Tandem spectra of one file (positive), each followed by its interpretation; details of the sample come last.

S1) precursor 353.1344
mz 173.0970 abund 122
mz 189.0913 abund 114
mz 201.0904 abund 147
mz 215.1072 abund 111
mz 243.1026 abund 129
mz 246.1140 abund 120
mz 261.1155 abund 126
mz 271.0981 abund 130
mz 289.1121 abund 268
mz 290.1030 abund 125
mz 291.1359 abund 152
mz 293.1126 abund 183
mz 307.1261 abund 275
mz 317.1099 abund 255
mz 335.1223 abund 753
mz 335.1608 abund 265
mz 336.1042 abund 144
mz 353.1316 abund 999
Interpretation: Mass differences fit C2H4O2 to 293.1126. Retention 2.9 min.

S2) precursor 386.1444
mz 88.0395 abund 296
mz 89.0599 abund 437 C4H9O2+
mz 133.0861 abund 354 C6H13O3+
mz 177.1125 abund 136 C8H17O4+
mz 259.0968 abund 108 C15H15O4+ loss of C2H9NO5
mz 283.1755 abund 999
mz 287.0921 abund 99 C16H15O5+ loss of CH9NO4
mz 287.1285 abund 128
mz 305.1027 abund 213 C16H17O6+ loss of CH7NO3
mz 305.1385 abund 106
mz 315.1240 abund 97
mz 323.1130 abund 189 C16H19O7+ loss of CH5NO2
mz 326.1820 abund 119
mz 333.0973 abund 149 C17H17O7+ loss of 2 H2O + NH3
mz 333.1342 abund 188
mz 351.1082 abund 306 C17H19O8+ loss of H2O + NH3
mz 351.1449 abund 204
mz 369.1190 abund 218 C17H21O9+ loss of NH3
Interpretation: The ion is C17H24NO9+. Retention 3.5 min.

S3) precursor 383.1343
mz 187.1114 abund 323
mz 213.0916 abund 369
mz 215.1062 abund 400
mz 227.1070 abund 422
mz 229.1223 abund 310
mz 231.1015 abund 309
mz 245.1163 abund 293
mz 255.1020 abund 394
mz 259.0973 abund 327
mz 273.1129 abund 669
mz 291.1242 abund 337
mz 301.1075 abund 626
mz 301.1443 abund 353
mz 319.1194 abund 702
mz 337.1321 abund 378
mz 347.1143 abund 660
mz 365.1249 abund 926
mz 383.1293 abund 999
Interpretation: Formula candidates: C19H19N4O5+ (score 0.11, explains 91%); C19H27O4S2+ (score 0.09, explains 79%). Mass differences fit H2O to 365.1249. Retention 3.7 min.

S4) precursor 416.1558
mz 243.1023 abund 240 C15H15O3+ loss of C3H11NO7
mz 271.0969 abund 352 C16H15O4+ loss of C2H11NO6
mz 273.1122 abund 234 C16H17O4+ loss of C2H9NO6
mz 289.1078 abund 427 C16H17O5+ loss of C2H9NO5
mz 307.1184 abund 326 C16H19O6+ loss of C2H7NO4
mz 317.1025 abund 511 C17H17O6+ loss of CH9NO4
mz 317.1392 abund 290
mz 321.0981 abund 289 C16H17O7+ loss of C2H9NO3
mz 335.1128 abund 695 C17H19O7+ loss of CH7NO3
mz 335.1497 abund 243
mz 345.0993 abund 351
mz 345.1302 abund 306
mz 353.1238 abund 491 C17H21O8+ loss of CH5NO2
mz 363.1076 abund 723 C18H19O8+ loss of 2 H2O + NH3
mz 363.1454 abund 362
mz 381.1168 abund 999
mz 381.1570 abund 305
mz 399.1247 abund 487
Interpretation: Likely formula C18H22O10 ([M+NH4]+, ion C18H26NO10+). Retention 3.5 min.

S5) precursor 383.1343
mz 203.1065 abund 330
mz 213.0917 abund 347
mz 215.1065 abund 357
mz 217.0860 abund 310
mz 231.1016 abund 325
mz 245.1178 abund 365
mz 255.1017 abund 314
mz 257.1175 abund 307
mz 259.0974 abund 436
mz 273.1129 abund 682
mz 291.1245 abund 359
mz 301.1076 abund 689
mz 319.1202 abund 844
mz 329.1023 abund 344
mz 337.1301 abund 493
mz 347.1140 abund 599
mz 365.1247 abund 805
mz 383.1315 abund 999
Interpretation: Mass differences fit H2O to 365.1247, 2 H2O to 347.1140, 3 H2O to 329.1023. Retention 3.6 min.

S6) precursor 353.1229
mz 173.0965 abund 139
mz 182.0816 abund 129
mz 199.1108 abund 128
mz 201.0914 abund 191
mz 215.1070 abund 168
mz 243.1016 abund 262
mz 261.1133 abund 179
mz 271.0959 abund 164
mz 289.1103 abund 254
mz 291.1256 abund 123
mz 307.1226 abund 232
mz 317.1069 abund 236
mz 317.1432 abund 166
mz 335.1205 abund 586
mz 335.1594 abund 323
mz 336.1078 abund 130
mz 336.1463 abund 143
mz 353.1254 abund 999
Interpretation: Best ion formula, uncertain: C17H21O8+. Retention 3.4 min.

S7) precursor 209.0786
mz 84.9599 abund 139
mz 93.0700 abund 64 C7H9+ loss of C2H5NaO4
mz 107.0493 abund 366 C7H7O+ loss of C2H7NaO3
mz 107.0858 abund 64 C8H11+ loss of CH3NaO4
mz 117.0697 abund 44 C9H9+ loss of H5NaO4
mz 121.0650 abund 256 C8H9O+ loss of CH5NaO3
mz 135.0806 abund 134 C9H11O+ loss of H3NaO3
mz 149.0599 abund 210 C9H9O2+ loss of H5NaO2
mz 149.0965 abund 51
mz 163.0755 abund 209
mz 164.1073 abund 87
mz 167.0705 abund 623 C9H11O3+ loss of H3NaO
mz 181.0856 abund 49
mz 181.1338 abund 91
mz 191.0335 abund 51
mz 191.0683 abund 127 C9H12NaO3+ loss of H2O
mz 192.1021 abund 68
mz 209.0783 abund 999 C9H14NaO4+ (precursor)
Interpretation: Best ion formula, uncertain: C9H14NaO4+. Retention 3.3 min.

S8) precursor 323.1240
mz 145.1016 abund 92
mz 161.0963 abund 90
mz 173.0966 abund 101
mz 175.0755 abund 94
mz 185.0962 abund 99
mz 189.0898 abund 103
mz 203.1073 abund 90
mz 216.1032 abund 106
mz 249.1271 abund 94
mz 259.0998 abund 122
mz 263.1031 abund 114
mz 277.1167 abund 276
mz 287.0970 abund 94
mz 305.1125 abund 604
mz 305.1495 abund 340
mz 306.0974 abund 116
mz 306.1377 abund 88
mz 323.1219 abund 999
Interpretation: Mass differences fit NH3 to 306.0974, H2O to 305.1125, C2H4O2 to 263.1031. Fragments with one fitting formula: 145.1016 C11H13+. Retention 3.1 min.

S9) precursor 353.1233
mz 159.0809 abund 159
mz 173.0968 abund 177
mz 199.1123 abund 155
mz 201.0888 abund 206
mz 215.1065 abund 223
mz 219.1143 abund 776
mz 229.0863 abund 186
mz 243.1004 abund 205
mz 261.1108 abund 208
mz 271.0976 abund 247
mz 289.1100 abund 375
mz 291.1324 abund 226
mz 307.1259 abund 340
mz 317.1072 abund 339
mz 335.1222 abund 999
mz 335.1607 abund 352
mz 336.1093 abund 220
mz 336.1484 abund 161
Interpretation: Best ion formula, uncertain: C17H21O8+. Retention 3.2 min.

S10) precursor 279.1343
mz 147.0919 abund 999 C9H11N2+ loss of C5H8O4
mz 149.0236 abund 36
mz 173.0959 abund 26
mz 175.1244 abund 20
mz 188.0931 abund 30
mz 203.1182 abund 136 C12H15N2O+ loss of C2H4O3
mz 216.1018 abund 26
mz 219.0573 abund 185
mz 233.1315 abund 56
mz 234.1127 abund 33
mz 247.1081 abund 282 C13H15N2O3+ loss of CH4O
mz 261.1235 abund 75 C14H17N2O3+ loss of H2O
mz 261.1617 abund 24
mz 262.1082 abund 32
mz 279.1343 abund 334 C14H19N2O4+ (precursor)
Interpretation: Tentatively alpha-ribazole, Cc1cc2ncn(C3OC(CO)C(O)C3O)c2cc1C (C14H18N2O4, [M+H]+). Likely class: Nucleoside and nucleotide analogues. Retention 3.3 min.
Candidates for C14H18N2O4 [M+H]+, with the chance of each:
- 0.68 alpha-ribazole, Cc1cc2ncn(C3OC(CO)C(O)C3O)c2cc1C
- 0.32 something else

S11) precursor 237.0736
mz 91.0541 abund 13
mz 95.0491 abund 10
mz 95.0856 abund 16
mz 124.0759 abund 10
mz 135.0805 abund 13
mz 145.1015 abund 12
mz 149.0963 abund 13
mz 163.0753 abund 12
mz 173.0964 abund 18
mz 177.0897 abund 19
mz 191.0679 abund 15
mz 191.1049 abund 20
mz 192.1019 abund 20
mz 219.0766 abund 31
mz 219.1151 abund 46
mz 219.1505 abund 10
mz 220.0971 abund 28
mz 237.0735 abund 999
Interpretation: The ion is C10H14NaO5+. This scan alone may not settle the call. Retention 3.1 min.

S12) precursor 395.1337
mz 126.1278 abund 999
mz 215.1067 abund 165 C14H15O2+ loss of C5H8O7
mz 241.1224 abund 159 C16H17O2+ loss of C3H6O7
mz 243.1022 abund 163 C15H15O3+ loss of C4H8O6
mz 257.1180 abund 169 C16H17O3+ loss of C3H6O6
mz 267.1034 abund 147
mz 285.1136 abund 237 C17H17O4+ loss of C2H6O5
mz 303.1247 abund 197
mz 313.1117 abund 193
mz 313.1446 abund 181
mz 331.1190 abund 321 C18H19O6+ loss of CH2O2 + H2O
mz 331.1562 abund 137
mz 349.1318 abund 260
mz 359.1117 abund 232 C19H19O7+ loss of 2 H2O
mz 359.1550 abund 206
mz 377.1241 abund 448 C19H21O8+ loss of H2O
mz 377.1736 abund 226
mz 395.1349 abund 873 C19H23O9+ (precursor)
Interpretation: Likely formula C19H22O9 ([M+H]+, ion C19H23O9+). Retention 3.8 min.

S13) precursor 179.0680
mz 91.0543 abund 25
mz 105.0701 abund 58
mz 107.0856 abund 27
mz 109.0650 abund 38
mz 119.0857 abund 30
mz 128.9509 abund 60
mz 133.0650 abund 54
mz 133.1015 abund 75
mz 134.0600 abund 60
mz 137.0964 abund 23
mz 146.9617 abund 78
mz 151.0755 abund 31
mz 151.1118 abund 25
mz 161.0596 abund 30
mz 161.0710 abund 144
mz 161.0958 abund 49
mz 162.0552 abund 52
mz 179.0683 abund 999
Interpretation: Best ion formula, uncertain: C8H12NaO3+. This scan alone may not settle the call. Retention 2.9 min.

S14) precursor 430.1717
mz 285.1125 abund 299 C17H17O4+ loss of C2H11NO6
mz 289.1077 abund 221 C16H17O5+ loss of C3H11NO5
mz 303.1230 abund 390 C17H19O5+ loss of C2H9NO5
mz 313.1073 abund 332 C18H17O5+ loss of CH11NO5
mz 331.0811 abund 205 C17H15O7+ loss of C2H13NO3
mz 331.1178 abund 472 C18H19O6+ loss of CH9NO4
mz 335.1136 abund 330 C17H19O7+ loss of C2H9NO3
mz 349.0913 abund 387 C17H17O8+ loss of C2H11NO2
mz 349.1286 abund 867 C18H21O7+ loss of CH7NO3
mz 359.1110 abund 393
mz 359.1499 abund 206
mz 367.0964 abund 260
mz 367.1436 abund 249
mz 377.1236 abund 818 C19H21O8+ loss of 2 H2O + NH3
mz 377.1621 abund 204
mz 395.0960 abund 277
mz 395.1366 abund 999
mz 413.1469 abund 352
Interpretation: Likely formula C19H24O10 ([M+NH4]+, ion C19H28NO10+). Retention 3.6 min.

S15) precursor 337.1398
mz 138.0915 abund 137 C8H12NO+ loss of C8H9NO5
mz 161.0964 abund 64 C11H13O+ loss of C5H8N2O5
mz 166.0502 abund 100 C8H8NO3+ loss of C8H13NO3
mz 185.0963 abund 79 C13H13O+ loss of C3H8N2O5
mz 201.0908 abund 65 C13H13O2+ loss of C3H8N2O4
mz 213.0910 abund 80 C14H13O2+ loss of C2H8N2O4
mz 227.1059 abund 65
mz 273.1172 abund 98
mz 277.1146 abund 63
mz 291.1321 abund 158
mz 292.1190 abund 63 C15H18NO5+ loss of CH3NO
mz 301.1151 abund 113
mz 305.1473 abund 115
mz 319.0866 abund 74
mz 319.1279 abund 440
mz 319.1652 abund 104
mz 320.1139 abund 107 C16H18NO6+ loss of NH3
mz 337.1384 abund 999 C16H21N2O6+ (precursor)
Interpretation: Likely formula C16H20N2O6 ([M+H]+, ion C16H21N2O6+). This scan alone may not settle the call. Retention 3.2 min.

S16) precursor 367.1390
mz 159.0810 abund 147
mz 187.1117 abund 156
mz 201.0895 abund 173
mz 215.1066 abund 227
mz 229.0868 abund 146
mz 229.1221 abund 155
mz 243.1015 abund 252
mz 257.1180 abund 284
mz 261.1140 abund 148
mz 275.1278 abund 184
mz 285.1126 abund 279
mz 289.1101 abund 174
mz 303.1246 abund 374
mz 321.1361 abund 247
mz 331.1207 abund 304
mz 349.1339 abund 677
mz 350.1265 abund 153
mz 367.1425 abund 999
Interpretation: No confident match or formula. Retention 3.8 min.

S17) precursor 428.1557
mz 255.1009 abund 215
mz 257.1178 abund 207 C16H17O3+ loss of C3H9NO7
mz 259.0967 abund 183 C15H15O4+ loss of C4H11NO6
mz 283.0973 abund 254 C17H15O4+ loss of C2H11NO6
mz 301.1078 abund 354 C17H17O5+ loss of C2H9NO5
mz 301.1441 abund 185 C18H21O4+ loss of CH5NO6
mz 319.1184 abund 314 C17H19O6+ loss of C2H7NO4
mz 329.1024 abund 346 C18H17O6+ loss of CH9NO4
mz 329.1392 abund 249
mz 347.1136 abund 573 C18H19O7+ loss of CH7NO3
mz 347.1500 abund 206
mz 357.1323 abund 223
mz 365.1231 abund 410 C18H21O8+ loss of CH5NO2
mz 375.1057 abund 509
mz 375.1463 abund 305
mz 393.1155 abund 999
mz 393.1574 abund 287
mz 411.1262 abund 445
Interpretation: Likely formula C19H22O10 ([M+NH4]+, ion C19H26NO10+). Retention 3.5 min.

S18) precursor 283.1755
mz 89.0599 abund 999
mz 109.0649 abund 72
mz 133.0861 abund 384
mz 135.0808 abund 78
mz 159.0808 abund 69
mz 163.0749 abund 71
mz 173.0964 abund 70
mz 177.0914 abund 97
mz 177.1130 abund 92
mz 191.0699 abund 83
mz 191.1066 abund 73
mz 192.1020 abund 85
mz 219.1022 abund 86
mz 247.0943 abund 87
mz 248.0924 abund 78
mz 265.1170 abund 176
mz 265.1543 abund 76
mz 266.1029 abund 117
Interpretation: Formula candidates: C12H27O7+ (score 0.43, explains 44%). Fragments with one fitting formula: 133.0861 C6H13O3+, 89.0599 C4H9O2+. Possible markers: 133.0861 (polyethylene glycol unit), 89.0599 (polyethylene glycol unit). Retention 3.3 min.

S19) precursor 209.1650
mz 83.0858 abund 175 C6H11+ loss of C6H10N2O
mz 84.9598 abund 382
mz 93.0699 abund 119 C7H9+ loss of C5H12N2O
mz 100.1123 abund 500 C6H14N+ loss of C6H7NO
mz 107.0854 abund 157 C8H11+ loss of C4H10N2O
mz 121.0651 abund 166 C8H9O+ loss of C4H12N2
mz 121.1008 abund 145 C9H13+ loss of C3H8N2O
mz 123.0802 abund 131 C8H11O+ loss of C4H10N2
mz 135.0804 abund 218 C9H11O+ loss of C3H10N2
mz 139.0865 abund 192 C7H11N2O+ loss of C5H10
mz 149.0594 abund 142
mz 149.0956 abund 150 C10H13O+ loss of C2H8N2
mz 163.0757 abund 308
mz 163.1113 abund 128 C11H15O+ loss of CH6N2
mz 164.1073 abund 277 C10H14NO+ loss of C2H7N
mz 191.1171 abund 795
mz 192.1019 abund 188
mz 209.1647 abund 999 C12H21N2O+ (precursor)
Interpretation: The ion is C12H21N2O+. This scan alone may not settle the call. Retention 3.0 min.

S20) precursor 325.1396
mz 124.0758 abund 130 C7H10NO+
mz 159.0806 abund 94 C11H11O+ loss of C4H10N2O5
mz 173.0961 abund 142 C12H13O+ loss of C3H8N2O5
mz 201.0912 abund 120 C13H13O2+ loss of C2H8N2O4
mz 215.1063 abund 116 C14H15O2+ loss of CH6N2O4
mz 218.1180 abund 101 C13H16NO2+ loss of C2H5NO4
mz 261.0750 abund 121
mz 261.1212 abund 197
mz 262.1074 abund 167 C14H16NO4+ loss of CH5NO2
mz 279.1323 abund 208
mz 280.1177 abund 153 C14H18NO5+ loss of CH3NO
mz 289.1139 abund 177
mz 290.1033 abund 138 C15H16NO5+ loss of H2O + NH3
mz 307.0865 abund 137
mz 307.1277 abund 676
mz 307.1654 abund 105
mz 308.1114 abund 205
mz 325.1393 abund 999 C15H21N2O6+ (precursor)
Interpretation: The ion is C15H21N2O6+. Retention 3.0 min.

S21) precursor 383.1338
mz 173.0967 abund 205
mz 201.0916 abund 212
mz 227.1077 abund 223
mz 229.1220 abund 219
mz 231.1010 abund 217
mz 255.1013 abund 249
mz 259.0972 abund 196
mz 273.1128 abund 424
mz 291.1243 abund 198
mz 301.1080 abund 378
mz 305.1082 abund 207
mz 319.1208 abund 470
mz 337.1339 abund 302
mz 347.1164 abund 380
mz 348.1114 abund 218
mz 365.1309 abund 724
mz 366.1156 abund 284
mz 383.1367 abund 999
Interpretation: Not annotated. Retention 3.2 min.

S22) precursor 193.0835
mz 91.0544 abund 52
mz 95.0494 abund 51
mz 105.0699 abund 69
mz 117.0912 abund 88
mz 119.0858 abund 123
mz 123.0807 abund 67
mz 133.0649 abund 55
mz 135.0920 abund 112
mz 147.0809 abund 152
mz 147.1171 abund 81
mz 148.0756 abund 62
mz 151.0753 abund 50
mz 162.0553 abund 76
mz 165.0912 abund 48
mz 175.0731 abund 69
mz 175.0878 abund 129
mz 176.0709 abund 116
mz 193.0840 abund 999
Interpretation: Best ion formula, uncertain: C9H14NaO3+. Retention 3.3 min.

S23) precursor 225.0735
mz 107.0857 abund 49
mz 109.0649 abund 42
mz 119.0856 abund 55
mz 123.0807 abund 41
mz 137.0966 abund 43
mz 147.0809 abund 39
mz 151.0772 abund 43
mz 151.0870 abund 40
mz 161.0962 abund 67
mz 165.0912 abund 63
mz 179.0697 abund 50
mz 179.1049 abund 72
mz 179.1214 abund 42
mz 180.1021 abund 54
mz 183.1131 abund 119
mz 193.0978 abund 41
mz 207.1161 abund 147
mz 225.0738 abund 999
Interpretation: The ion is C9H14NaO5+. Another ion of the same compound would help confirm this. Retention 3.8 min.

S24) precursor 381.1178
mz 157.1015 abund 209 C12H13+
mz 227.1076 abund 247 C15H15O2+ loss of C3H6O7
mz 243.1019 abund 198 C15H15O3+ loss of C3H6O6
mz 257.1166 abund 188 C16H17O3+ loss of C2H4O6
mz 271.0963 abund 198 C16H15O4+ loss of C2H6O5
mz 271.1333 abund 192
mz 289.1085 abund 211 C16H17O5+ loss of C2H4O4
mz 299.0930 abund 192
mz 299.1288 abund 287
mz 317.1035 abund 365 C17H17O6+ loss of CH2O2 + H2O
mz 317.1408 abund 250
mz 335.1159 abund 313
mz 345.0983 abund 257 C18H17O7+ loss of 2 H2O
mz 345.1367 abund 296
mz 363.1121 abund 490
mz 363.1529 abund 560
mz 364.1440 abund 206
mz 381.1183 abund 999 C18H21O9+ (precursor)
Interpretation: Best ion formula, uncertain: C18H21O9+. Retention 3.5 min.

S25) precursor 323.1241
mz 124.0761 abund 82 C7H10NO+ loss of C8H9NO5
mz 189.0909 abund 116 C12H13O2+ loss of C3H6N2O4
mz 231.1024 abund 99 C14H15O3+ loss of CH4N2O3
mz 234.1121 abund 103 C13H16NO3+ loss of C2H3NO3
mz 244.0968 abund 166 C14H14NO3+ loss of CH5NO3
mz 259.1029 abund 123
mz 260.0919 abund 121 C14H14NO4+ loss of CH5NO2
mz 261.1227 abund 87
mz 262.1082 abund 84 C14H16NO4+ loss of CH3NO2
mz 263.1017 abund 83
mz 277.1175 abund 254
mz 287.1007 abund 118
mz 288.0868 abund 87 C15H14NO5+ loss of H2O + NH3
mz 291.0977 abund 145 C14H15N2O5+ loss of CH4O
mz 305.1124 abund 556
mz 305.1497 abund 319
mz 306.0984 abund 136 C15H16NO6+ loss of NH3
mz 323.1230 abund 999 C15H19N2O6+ (precursor)
Interpretation: Best ion formula, uncertain: C15H19N2O6+. Retention 2.9 min.

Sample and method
Source given for the study: environmental samples
Mass spectrometer: Q Exactive
Method: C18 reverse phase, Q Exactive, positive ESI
Extract: solid phase extraction (PPL), methanol
Material: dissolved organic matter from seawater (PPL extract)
Title: Lab ETNP 2017 and 2018
Tags: DOM, marine metabolomes
